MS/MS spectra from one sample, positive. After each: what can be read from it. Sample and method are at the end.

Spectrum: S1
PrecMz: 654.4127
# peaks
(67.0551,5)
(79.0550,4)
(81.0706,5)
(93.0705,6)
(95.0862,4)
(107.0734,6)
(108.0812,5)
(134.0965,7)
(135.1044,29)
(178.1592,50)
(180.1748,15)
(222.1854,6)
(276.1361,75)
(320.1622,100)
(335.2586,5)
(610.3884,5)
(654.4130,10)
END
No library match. Ranked ion formulas (unconfirmed): C35H61NO8P+ (score 0.89, explains 91%). Top candidate: [M+H]+ of C35H60NO8P. Under C35H61NO8P+: assigned ions: 610.3884 C33H57NO7P+, 335.2586 C21H35O3+, 320.1622 C14H27NO5P+, 276.1361 C12H23NO4P+, 222.1854 C14H24NO+, 180.1748 C12H22N+, 178.1592 C12H20N+, 134.0965 C9H12N+, 108.0812 C7H10N+, 95.0862 C7H11+, 93.0705 C7H9+, 81.0706 C6H9+, 79.0550 C6H7+, 67.0551 C5H7+. Energy setting: 27.5.

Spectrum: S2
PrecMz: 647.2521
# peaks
(70.0658,2)
(147.0443,3) = C9H7O2+
(249.1112,2) = C12H18NaO4+
(259.0789,2) = C9H16NaO7+
(323.1465,6) = C15H24NaO6+
(327.2646,3)
(347.0955,1) = C12H20NaO10+
(365.1052,2)
(421.1320,2) = C15H26NaO12+
(473.3019,1)
(485.1996,29) = C21H34NaO11+
(647.2520,100) = C27H44NaO16+ precursor
END
Ion formula probably C27H44NaO16+. (p = 0.87). Energy setting: 27.5.

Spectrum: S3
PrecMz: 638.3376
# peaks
(55.0551,2) = C4H7+
(57.0344,9) = C3H5O+
(60.0453,9) = C2H6NO+
(67.0551,4) = C5H7+
(69.0342,6) = C4H5O+
(70.0660,2) = C4H8N+
(73.0292,16) = C3H5O2+
(79.0548,2) = C6H7+
(80.0502,7) = C5H6N+
(81.0706,4) = C6H9+
(82.0658,3) = C5H8N+
(85.0291,5) = C4H5O2+
(91.0550,2) = C7H7+
(93.0704,3) = C7H9+
(94.0656,9) = C6H8N+
(95.0860,3) = C7H11+
(97.0289,9) = C5H5O2+
(108.0814,2) = C7H10N+
(115.0395,3) = C5H7O3+
(147.0441,3) = C9H7O2+
(148.0471,2)
(161.0444,2) = C6H9O5+
(224.2006,2)
(236.2015,4) = C15H26NO+
(254.2110,5)
(262.2163,2)
(274.2162,6)
(292.2269,7)
(300.2174,2) = C16H30NO4+
(310.2379,4) = C18H32NO3+
(328.2480,30)
(346.2588,26) = C18H36NO5+
(356.2437,2) = C19H34NO5+
(374.2531,6)
(506.2959,33) = C24H44NO10+
(638.3386,100) = C29H52NO14+ precursor
END
Ion C29H52NO14+, likely [M+H]+ of C29H51NO14; structure open. (p = 0.73). Energy setting: 27.5.

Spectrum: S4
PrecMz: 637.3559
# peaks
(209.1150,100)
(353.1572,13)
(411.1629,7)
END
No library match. No confident formula. Energy setting: 27.5.

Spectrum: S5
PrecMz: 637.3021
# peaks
(67.0551,3) = C5H7+
(81.0706,4) = C6H9+
(93.0706,3) = C7H9+
(277.2174,3) = C18H29O2+
(309.2433,3)
(405.2047,5)
(406.2158,4)
(415.1908,3) = C27H27O4+
(420.2322,4)
(421.2379,7) = C27H33O4+
(429.2073,8) = C28H29O4+
(443.2240,4)
(444.2328,3) = C32H30NO+
(457.2416,3)
(458.2475,4)
(459.2176,5) = C29H31O5+
(461.1946,5)
(472.2266,5)
(476.2181,5) = C27H30N3O5+
(485.2354,11) = C32H29N4O+
(488.2206,3)
(503.2440,13) = C31H35O6+
(513.2274,3)
(517.2605,5)
(535.2704,17) = C33H35N4O3+
(545.2547,61) = C34H33N4O3+
(563.2657,4) = C34H35N4O4+
(573.2503,14) = C35H33N4O4+
(605.2756,62)
(637.3018,100) = C37H41N4O6+ precursor
END
Ion C37H41N4O6+, likely [M+H]+ of C37H40N4O6; structure open. (p = 0.96). Energy setting: 27.5.
Candidates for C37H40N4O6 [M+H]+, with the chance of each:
C=Cc1c(C)c2cc3[nH]c(cc4nc(c(CC(=O)OC)c5nc(cc1[nH]2)C(C)=C5C(=O)OC)C(CCC(=O)OC)C4C)c(C)c3C=C, p=0.23
none of these, p=0.77

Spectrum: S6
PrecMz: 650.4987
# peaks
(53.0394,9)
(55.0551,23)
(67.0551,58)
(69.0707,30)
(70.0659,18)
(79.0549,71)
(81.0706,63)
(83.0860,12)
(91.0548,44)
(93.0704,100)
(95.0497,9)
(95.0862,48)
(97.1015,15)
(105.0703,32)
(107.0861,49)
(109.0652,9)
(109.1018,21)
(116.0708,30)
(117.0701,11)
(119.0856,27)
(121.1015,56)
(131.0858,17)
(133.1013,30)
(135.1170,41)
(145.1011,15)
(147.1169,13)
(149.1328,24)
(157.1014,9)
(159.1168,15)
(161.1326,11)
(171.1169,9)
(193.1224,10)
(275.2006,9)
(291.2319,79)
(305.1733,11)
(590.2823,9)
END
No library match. Ranked ion formulas (unconfirmed): C38H68NO7+ (score 0.79, explains 83%). Top candidate: [M+H]+ of C38H67NO7. Under C38H68NO7+: fragments: 291.2319 C19H31O2+, 275.2006 C18H27O2+, 193.1224 C12H17O2+, 171.1169 C13H15+, 161.1326 C12H17+, 159.1168 C12H15+, 157.1014 C12H13+, 149.1328 C11H17+, 147.1169 C11H15+, 145.1011 C11H13+, 135.1170 C10H15+, 133.1013 C10H13+, 131.0858 C10H11+, 121.1015 C9H13+, 119.0856 C9H11+, 117.0701 C9H9+, 116.0708 C5H10NO2+, 109.1018 C8H13+, 109.0652 C7H9O+, 107.0861 C8H11+, 105.0703 C8H9+, 97.1015 C7H13+, 95.0862 C7H11+, 95.0497 C6H7O+, 93.0704 C7H9+, 91.0548 C7H7+, 83.0860 C6H11+, 81.0706 C6H9+, 79.0549 C6H7+, 70.0659 C4H8N+, 69.0707 C5H9+, 67.0551 C5H7+, 55.0551 C4H7+, 53.0394 C4H5+. Energy setting: 27.5.

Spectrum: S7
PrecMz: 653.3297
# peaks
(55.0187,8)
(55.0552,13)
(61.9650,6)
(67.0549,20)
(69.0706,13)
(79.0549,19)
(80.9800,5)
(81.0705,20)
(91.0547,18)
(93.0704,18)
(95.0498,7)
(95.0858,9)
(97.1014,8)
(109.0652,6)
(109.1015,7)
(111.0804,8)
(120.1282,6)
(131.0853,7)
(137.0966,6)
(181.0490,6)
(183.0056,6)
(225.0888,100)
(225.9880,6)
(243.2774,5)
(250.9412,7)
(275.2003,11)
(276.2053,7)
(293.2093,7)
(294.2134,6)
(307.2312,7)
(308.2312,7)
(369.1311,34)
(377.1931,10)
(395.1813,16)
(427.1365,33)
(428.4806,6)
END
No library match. No confident formula. Fragments with one fitting formula: 137.0966 C9H13O+, 111.0804 C7H11O+, 109.1015 C8H13+, 109.0652 C7H9O+, 97.1014 C7H13+, 95.0858 C7H11+, 95.0498 C6H7O+, 93.0704 C7H9+, 91.0547 C7H7+, 81.0705 C6H9+, 79.0549 C6H7+, 69.0706 C5H9+, 67.0549 C5H7+. Often a marker: 91.0547 (benzyl or tropylium); isomers are possible. Energy setting: 27.5.

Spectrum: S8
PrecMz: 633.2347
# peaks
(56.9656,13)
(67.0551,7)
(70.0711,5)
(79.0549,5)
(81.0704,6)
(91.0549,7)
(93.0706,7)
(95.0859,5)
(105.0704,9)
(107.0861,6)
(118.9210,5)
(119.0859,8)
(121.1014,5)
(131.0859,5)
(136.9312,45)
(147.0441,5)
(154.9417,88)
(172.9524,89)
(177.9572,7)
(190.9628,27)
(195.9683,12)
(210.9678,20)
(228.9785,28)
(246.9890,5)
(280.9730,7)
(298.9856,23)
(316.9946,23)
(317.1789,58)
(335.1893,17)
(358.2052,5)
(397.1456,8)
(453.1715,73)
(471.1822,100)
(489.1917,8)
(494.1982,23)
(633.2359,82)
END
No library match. No confident formula. Neutral losses: C6H10O5 to 471.1822, C6H12O6 to 453.1715. Fragments with one fitting formula: 119.0859 C9H11+, 107.0861 C8H11+, 105.0704 C8H9+, 95.0859 C7H11+, 93.0706 C7H9+, 91.0549 C7H7+, 81.0704 C6H9+, 79.0549 C6H7+. Energy setting: 27.5.

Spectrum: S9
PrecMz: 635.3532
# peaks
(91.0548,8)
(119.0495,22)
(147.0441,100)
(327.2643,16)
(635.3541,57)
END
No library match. Ranked ion formulas (unconfirmed): C33H51N2O10+ (score 0.11, explains 97%). Fragments with one fitting formula: 91.0548 C7H7+. Energy setting: 27.5.

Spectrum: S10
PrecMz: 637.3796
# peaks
(55.0551,5) = C4H7+
(57.0344,15) = C3H5O+
(57.0708,25) = C4H9+
(61.0293,45) = C2H5O2+
(67.0550,8) = C5H7+
(69.0343,19) = C4H5O+
(69.0707,7) = C5H9+
(69.9508,4)
(71.0863,19) = C5H11+
(73.0292,16) = C3H5O2+
(81.0342,15) = C5H5O+
(81.0706,12) = C6H9+
(83.0862,8) = C6H11+
(85.0291,54) = C4H5O2+
(85.1018,10) = C6H13+
(91.0396,30) = C3H7O3+
(95.0861,16) = C7H11+
(97.0289,48) = C5H5O2+
(97.1016,5) = C7H13+
(99.0446,9) = C5H7O2+
(101.0239,5) = C4H5O3+
(103.0395,6) = C4H7O3+
(109.0288,11) = C6H5O2+
(109.1016,7) = C8H13+
(127.0391,21) = C6H7O3+
(145.0496,12) = C6H9O4+
(183.0654,15) = C9H11O4+
(201.0756,9) = C9H13O5+
(239.2372,18) = C16H31O+
(313.2737,100)
(341.2676,4)
(355.2855,6) = C21H39O4+
(457.3163,15) = C25H45O7+
END
The ion is C31H57O13+. (p = 0.96). Energy setting: 27.5.

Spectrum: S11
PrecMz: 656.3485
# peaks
(57.0344,11) = C3H5O+
(60.0453,20) = C2H6NO+
(61.0294,3) = C2H5O2+
(67.0551,4) = C5H7+
(69.0344,28) = C4H5O+
(71.0499,4) = C4H7O+
(73.0292,8) = C3H5O2+
(79.0551,3) = C6H7+
(80.0501,4) = C5H6N+
(81.0343,3) = C5H5O+
(81.0705,3) = C6H9+
(85.0291,20) = C4H5O2+
(87.0448,11) = C4H7O2+
(90.0558,4) = C3H8NO2+
(91.0550,3) = C7H7+
(94.0658,3) = C6H8N+
(97.0290,17) = C5H5O2+
(97.0653,7) = C6H9O+
(115.0395,8) = C5H7O3+
(127.0394,3) = C6H7O3+
(132.0657,19) = C5H10NO3+
(133.0498,4) = C5H9O4+
(237.1855,4) = C15H25O2+
(260.2013,13) = C17H26NO+
(262.2165,5) = C17H28NO+
(266.2115,5) = C16H28NO2+
(272.2011,7) = C18H26NO+
(290.2116,18) = C18H28NO2+
(308.2213,10)
(326.2327,17) = C18H32NO4+
(344.2433,30) = C18H34NO5+
(362.2539,54) = C18H36NO6+
(506.2951,4)
(524.3069,44) = C24H46NO11+
(638.3403,4) = C29H52NO14+
(656.3489,100) = C29H54NO15+ precursor
END
Ion formula probably C29H54NO15+. (p = 0.80). Energy setting: 27.5.

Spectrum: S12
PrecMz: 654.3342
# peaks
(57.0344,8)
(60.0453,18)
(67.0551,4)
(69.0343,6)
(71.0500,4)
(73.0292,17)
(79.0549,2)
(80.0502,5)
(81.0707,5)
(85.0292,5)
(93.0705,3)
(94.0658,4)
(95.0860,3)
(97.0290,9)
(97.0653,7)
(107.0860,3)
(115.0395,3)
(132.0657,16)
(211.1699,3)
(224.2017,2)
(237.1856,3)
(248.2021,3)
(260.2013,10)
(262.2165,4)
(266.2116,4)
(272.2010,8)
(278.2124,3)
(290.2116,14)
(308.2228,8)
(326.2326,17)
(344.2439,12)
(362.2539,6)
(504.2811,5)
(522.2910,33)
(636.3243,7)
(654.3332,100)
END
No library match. No confident formula. Neutral losses: H2O to 636.3243. Fragments with one fitting formula: 132.0657 C5H10NO3+, 115.0395 C5H7O3+, 107.0860 C8H11+, 97.0653 C6H9O+, 97.0290 C5H5O2+, 95.0860 C7H11+, 94.0658 C6H8N+, 93.0705 C7H9+, 85.0292 C4H5O2+, 80.0502 C5H6N+, 79.0549 C6H7+. Energy setting: 27.5.

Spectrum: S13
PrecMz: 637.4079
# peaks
(55.0551,1) = C4H7+
(57.0708,1) = C4H9+
(67.0549,1) = C5H7+
(81.0707,1) = C6H9+
(83.0498,1) = C5H7O+
(93.0704,1) = C7H9+
(95.0862,1) = C7H11+
(105.0706,1) = C8H9+
(109.1015,1) = C8H13+
(147.1171,1) = C11H15+
(209.1151,7) = C10H18NaO3+
(263.1252,1)
(337.0249,1)
(345.2042,1) = C19H30NaO4+
(353.1566,1)
(525.1832,1)
(581.2422,2)
(587.2278,1)
(619.2569,1)
(637.4080,100) = C37H58NaO7+ precursor
END
Ion formula probably C37H58NaO7+. (p = 0.79). Energy setting: 27.5.
Candidates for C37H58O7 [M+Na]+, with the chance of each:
CC=C(C)C(=O)OC1C(O)C2(COC(C)=O)C(O)CC3(C)C(=CCC4C5(C)CCC(O)C(C)(C)C5CCC43C)C2CC1(C)C, p=0.11
CC=C(C)C(=O)OC1CC(C)(C)CC2C3=CCC4C5(C)CCC(O)C(C)(C)C5CCC4(C)C3(C)C(O)C(OC(C)=O)C12CO, p=0.07
CC=C(C)C(=O)OC1CC(C)(C)CC2C3=CCC4C5(C)CCC(O)C(C)(C)C5CCC4(C)C3(C)C(OC(C)=O)C(O)C12CO, p=0.05
CC=C(C)C(=O)OC1C(OC(C)=O)C2(CO)C(O)CC3(C)C(=CCC4C5(C)CCC(O)C(C)(C)C5CCC43C)C2CC1(C)C, p=0.05
none of these, p=0.72

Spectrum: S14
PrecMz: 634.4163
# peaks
(55.0187,9) = C3H3O+
(55.0551,89) = C4H7+
(57.0344,11) = C3H5O+
(67.0551,100) = C5H7+
(69.0344,8) = C4H5O+
(69.0707,22) = C5H9+
(79.0550,37) = C6H7+
(81.0342,17) = C5H5O+
(81.0706,42) = C6H9+
(83.0498,14) = C5H7O+
(83.0863,47) = C6H11+
(85.0291,27) = C4H5O2+
(87.0448,12) = C4H7O2+
(91.0548,27) = C7H7+
(93.0704,26) = C7H9+
(95.0497,11) = C6H7O+
(95.0861,24) = C7H11+
(97.1017,79) = C7H13+
(105.0704,18) = C8H9+
(107.0498,10) = C7H7O+
(107.0860,28) = C8H11+
(109.1016,67) = C8H13+
(119.0860,18) = C9H11+
(121.1014,13) = C9H13+
(125.0963,80) = C8H13O+
(131.0856,10) = C10H11+
(135.1170,10) = C10H15+
(143.1071,8) = C8H15O2+
(145.1013,11) = C11H13+
(155.1062,9) = C9H15O2+
(163.1119,19) = C11H15O+
(173.1175,55) = C9H17O3+
(187.1331,9) = C10H19O3+
(209.1176,8) = C12H17O3+
(275.2002,20)
(307.2273,15) = C19H31O3+
END
Ion C32H60NO11+, likely [M+NH4]+ of C32H56O11; structure open. (p = 0.76). Energy setting: 27.5.

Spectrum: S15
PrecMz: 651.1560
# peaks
(153.0184,4) = C7H5O4+
(271.0601,100) = C15H11O5+
END
Likely Malonylapiin, O=C(O)CC(=O)OCC1OC(Oc2cc(O)c3c(=O)cc(-c4ccc(O)cc4)oc3c2)C(OC2OCC(O)(CO)C2O)C(O)C1O or a close isomer (C29H30O17, [M+H]+). Class: Flavonoids. (p = 0.72). Energy setting: 27.5.
Candidates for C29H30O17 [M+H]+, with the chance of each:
Malonylapiin, O=C(O)CC(=O)OCC1OC(Oc2cc(O)c3c(=O)cc(-c4ccc(O)cc4)oc3c2)C(OC2OCC(O)(CO)C2O)C(O)C1O, p=0.72
none of these, p=0.28

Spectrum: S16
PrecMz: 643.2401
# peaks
(55.0550,4) = C4H7+
(81.0707,4) = C6H9+
(411.1468,5) = C24H19N4O3+
(412.1514,4) = C21H22N3O6+
(425.1623,10) = C25H21N4O3+
(426.1690,7)
(439.1358,15)
(440.1890,5)
(441.1936,34)
(453.1540,17) = C23H23N3O7+•
(454.1658,5) = C28H24NO5+
(467.1724,26)
(468.1811,15) = C29H26NO5+
(469.1880,12)
(481.1471,13)
(496.1725,14) = C25H26N3O8+
(555.2247,28) = C31H31N4O6+
(583.2195,100) = C32H31N4O7+
(615.2452,10) = C33H35N4O8+
(624.4496,7)
(625.4512,11)
(643.2408,72) = C34H35N4O9+ precursor
END
Ion formula probably C34H35N4O9+. (p = 0.81). Energy setting: 27.5.

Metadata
Organism listed for the study: Broussonetia papyrifera
MS platform: Q Exactive
Project: Reference metabolome of Broussonetia papyrifera, several tissues, redundant spectra removed
